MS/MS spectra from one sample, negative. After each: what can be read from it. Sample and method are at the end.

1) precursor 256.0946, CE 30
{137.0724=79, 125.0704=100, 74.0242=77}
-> Ion formula C8H19NO6P-; adduct and structure open. This scan alone may not settle the call. Retention 6.4 min.

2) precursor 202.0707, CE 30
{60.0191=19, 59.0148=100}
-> Likely formula C8H13NO5 ([M-H]-, ion C8H12NO5-). This scan alone may not settle the call. (p = 0.73) The spectrum may be mixed. Retention 6.2 min.
Fragment ions: m/z 59.0148 C2H3O2- (C6H9NO3 lost)

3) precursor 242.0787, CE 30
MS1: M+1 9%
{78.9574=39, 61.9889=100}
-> Ion formula C7H17NO6P-; adduct and structure open. This scan alone may not settle the call. (p = 0.98). Retention 6.3 min.

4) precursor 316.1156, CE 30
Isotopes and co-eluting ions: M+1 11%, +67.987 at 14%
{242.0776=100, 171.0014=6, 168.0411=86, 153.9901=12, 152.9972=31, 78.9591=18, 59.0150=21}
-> Best ion formula, uncertain: C10H23NO8P-. This spectrum alone may not be enough to confirm it. Retention 6.3 min.

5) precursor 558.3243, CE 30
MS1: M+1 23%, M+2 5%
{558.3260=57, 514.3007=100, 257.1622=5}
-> Best ion formula, uncertain: C24H44N7O8-. (p = 0.55). Retention 6.6 min.
Fragment ions: m/z 558.3260 C24H44N7O8- precursor; m/z 514.3007 C22H40N7O7- (C2H4O lost); m/z 257.1622 C11H21N4O3-

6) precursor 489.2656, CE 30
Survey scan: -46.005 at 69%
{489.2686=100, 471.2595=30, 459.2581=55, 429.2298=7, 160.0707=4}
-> Best ion formula, uncertain: C20H37N6O8-. This scan alone may not settle the call. (p = 0.78). Retention 6.6 min.
Fragment ions: m/z 489.2686 C20H37N6O8- precursor; m/z 471.2595 C20H35N6O7- (H2O lost); m/z 459.2581 C19H35N6O7- (CH2O lost)

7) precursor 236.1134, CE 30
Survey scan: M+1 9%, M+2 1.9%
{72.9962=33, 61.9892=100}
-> Best ion formula, uncertain: C9H18NO6-. (p = 0.83). Retention 6.3 min.

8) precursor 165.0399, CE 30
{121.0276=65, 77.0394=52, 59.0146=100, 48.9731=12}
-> Ion formula C5H9O6-; adduct and structure open. Some main peaks are unassigned, so the spectrum may be mixed. Retention 6.2 min.

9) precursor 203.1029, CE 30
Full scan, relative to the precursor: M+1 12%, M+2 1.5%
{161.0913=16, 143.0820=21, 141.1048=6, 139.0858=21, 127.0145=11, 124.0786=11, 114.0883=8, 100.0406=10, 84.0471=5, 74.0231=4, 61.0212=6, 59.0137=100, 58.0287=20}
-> Best ion formula, uncertain: C8H15N2O4-. This scan alone may not settle the call. (p = 0.87). Retention 6.2 min.
Fragment ions: m/z 143.0820 C6H11N2O2- (C2H4O2 lost); m/z 100.0406 C4H6NO2- (C4H9NO2 lost); m/z 59.0137 C2H3O2- (C6H12N2O2 lost)

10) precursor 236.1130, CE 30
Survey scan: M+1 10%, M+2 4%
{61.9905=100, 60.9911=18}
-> Best ion formula, uncertain: C9H18NO6-. This scan alone may not settle the call. Some main peaks are unassigned, so the spectrum may be mixed. Retention 6.2 min.

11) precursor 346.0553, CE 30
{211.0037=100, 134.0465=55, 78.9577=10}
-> Ion formula C10H13N5O7P-; adduct and structure open. This scan alone may not settle the call. (p = 0.98). Retention 6.5 min.

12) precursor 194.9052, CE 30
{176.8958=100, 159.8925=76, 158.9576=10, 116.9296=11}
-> Likely inorganic or metal-containing ion. (p = 0.80). Retention 6.4 min.

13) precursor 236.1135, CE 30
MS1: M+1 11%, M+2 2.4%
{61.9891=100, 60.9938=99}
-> Best ion formula, uncertain: C9H18NO6-. This scan alone may not settle the call. (p = 0.89). Retention 6.2 min.
Fragment ions: m/z 60.9938 CHO3- (C8H17NO3 lost)

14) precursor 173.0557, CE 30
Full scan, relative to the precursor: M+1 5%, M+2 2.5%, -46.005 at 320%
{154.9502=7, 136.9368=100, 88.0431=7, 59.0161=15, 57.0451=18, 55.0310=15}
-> Low-mass fragments fit 57.0451 C2H5N2-, 55.0310 C2H3N2-. Retention 6.3 min.

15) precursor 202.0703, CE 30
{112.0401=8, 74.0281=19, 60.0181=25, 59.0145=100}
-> Low-mass fragments fit 112.0401 C5H6NO2-, 59.0145 C2H3O2-. The spectrum may be mixed. Retention 6.3 min.

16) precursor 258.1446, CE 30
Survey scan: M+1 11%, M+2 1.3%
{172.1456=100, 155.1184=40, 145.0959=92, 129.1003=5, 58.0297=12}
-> Best ion formula, uncertain: C11H20N3O4-. This scan alone may not settle the call. (p = 0.70). Retention 6.2 min.
Fragment ions: m/z 172.1456 C8H18N3O- (C3H2O3 lost); m/z 155.1184 C8H15N2O- (C3H5NO3 lost); m/z 58.0297 C2H4NO-
Possible structures for C11H21N3O4 [M-H]- (probability): CC(=O)NC(C)C(=O)NC(CCCCN)C(=O)O (in silico) 0.08; Hydroxyprolyl-Lysine, NCCCCC(NC(=O)C1CC(O)CN1)C(=O)O 0.03; other 0.89

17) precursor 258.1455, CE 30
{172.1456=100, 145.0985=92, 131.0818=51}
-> Likely formula C11H21N3O4 ([M-H]-, ion C11H20N3O4-). (p = 0.88) The spectrum may be mixed. Retention 6.2 min.
Fragment ions: m/z 172.1456 C8H18N3O- (C3H2O3 lost); m/z 145.0985 C6H13N2O2- (C5H7NO2 lost); m/z 131.0818 C5H11N2O2- (C6H9NO2 lost)
Possible structures for C11H21N3O4 [M-H]- (probability): CC(=O)NC(C)C(=O)NC(CCCCN)C(=O)O (in silico) 0.10; Hydroxyprolyl-Lysine, NCCCCC(NC(=O)C1CC(O)CN1)C(=O)O 0.09; other 0.81

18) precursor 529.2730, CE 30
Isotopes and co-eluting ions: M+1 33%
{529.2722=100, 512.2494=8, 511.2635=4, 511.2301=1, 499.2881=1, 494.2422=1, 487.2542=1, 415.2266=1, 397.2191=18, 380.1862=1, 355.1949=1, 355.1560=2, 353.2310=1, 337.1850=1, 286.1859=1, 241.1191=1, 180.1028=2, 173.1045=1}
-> Mass differences fit H2O to 511.2635. Ranked ion formulas (unconfirmed): C29H41N2O5S- 0.45. Retention 6.5 min.

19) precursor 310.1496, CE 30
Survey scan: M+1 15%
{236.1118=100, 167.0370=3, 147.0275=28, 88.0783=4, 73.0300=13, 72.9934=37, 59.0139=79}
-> Low-mass fragments fit 73.0300 C3H5O2-, 72.9934 C2HO3-, 59.0139 C2H3O2-. Ranked ion formulas (unconfirmed): C16H24NO3S- 0.18. Retention 6.2 min.

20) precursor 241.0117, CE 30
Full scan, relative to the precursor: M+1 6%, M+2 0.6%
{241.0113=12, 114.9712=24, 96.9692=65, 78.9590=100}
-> Likely formula C6H11O8P ([M-H]-, ion C6H10O8P-). (p = 0.84). Retention 6.4 min.
Fragment ions: m/z 241.0113 C6H10O8P- precursor; m/z 96.9692 H2O4P- (C6H8O4 lost); m/z 78.9590 O3P- (C6H10O5 lost)

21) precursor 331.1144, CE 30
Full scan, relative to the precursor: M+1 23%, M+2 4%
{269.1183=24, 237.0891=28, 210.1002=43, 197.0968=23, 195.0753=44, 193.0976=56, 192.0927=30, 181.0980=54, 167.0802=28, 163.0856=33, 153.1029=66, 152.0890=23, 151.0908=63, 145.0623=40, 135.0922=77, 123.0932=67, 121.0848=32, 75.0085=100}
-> Low-mass fragments fit 135.0922 C8H11N2-, 123.0932 C7H11N2-, 75.0085 C2H3O3-. Retention 6.4 min.

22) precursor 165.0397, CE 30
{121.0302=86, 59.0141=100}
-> Ion formula C5H9O6-; adduct and structure open. (p = 0.98). Retention 6.2 min.
Fragment ions: m/z 59.0141 C2H3O2- (C3H6O4 lost)
Possible structures (probability): Xylonic acid, O=C(O)C(O)C(O)C(O)CO as [M-H]- 0.08; Xylan,Birch, OC1OC(O)C(O)C(O)C1O as [M-H]- 0.05; Glycolaldehyde dimer, OC1COC(O)CO1 as [M+HCOO]- 0.03; other 0.84

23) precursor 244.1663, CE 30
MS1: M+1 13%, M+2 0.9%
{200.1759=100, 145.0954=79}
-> Likely formula C11H23N3O3 ([M-H]-, ion C11H22N3O3-). Likely class: Carboxylic acids and derivatives. (p = 0.98). Retention 6.2 min.
Fragment ions: m/z 200.1759 C10H22N3O- (CO2 lost)
Possible structures for C11H23N3O3 [M-H]- (probability): Valyllysine, CC(C)C(N)C(=O)NC(CCCCN)C(=O)O 0.48; Lysylvaline, CC(C)C(NC(=O)C(N)CCCCN)C(=O)O 0.04; other 0.48

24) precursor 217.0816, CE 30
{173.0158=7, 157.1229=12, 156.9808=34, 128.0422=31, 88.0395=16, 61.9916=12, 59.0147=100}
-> Low-mass fragments fit 88.0395 C3H6NO2-, 59.0147 C2H3O2-. The spectrum may be mixed. Retention 6.6 min.

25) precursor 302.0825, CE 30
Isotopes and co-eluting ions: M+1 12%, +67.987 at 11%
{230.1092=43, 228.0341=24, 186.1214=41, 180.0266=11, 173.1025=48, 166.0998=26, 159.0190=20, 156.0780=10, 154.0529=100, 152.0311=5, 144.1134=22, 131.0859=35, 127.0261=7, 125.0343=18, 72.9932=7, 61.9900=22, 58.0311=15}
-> Low-mass fragments fit 144.1134 C6H14N3O-, 72.9932 C2HO3-. Retention 6.4 min.

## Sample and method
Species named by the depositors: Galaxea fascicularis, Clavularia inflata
Mass spectrometer: ABI Sciex 6600 TripleTOF
Sample metadata: method: HILIC, negative mode; treatment: control (27 °C); material: whole coral holobiont; time: 72 h; chromatography: HILIC; ACQUITY UPLC BEH Amide (100 x 2.1mm,1.7um)
Dataset: Lineage-Specific Thermal Tolerance Mechanisms in Stony and Soft Corals: Insights from Photophysiology and Metabolomics
Repository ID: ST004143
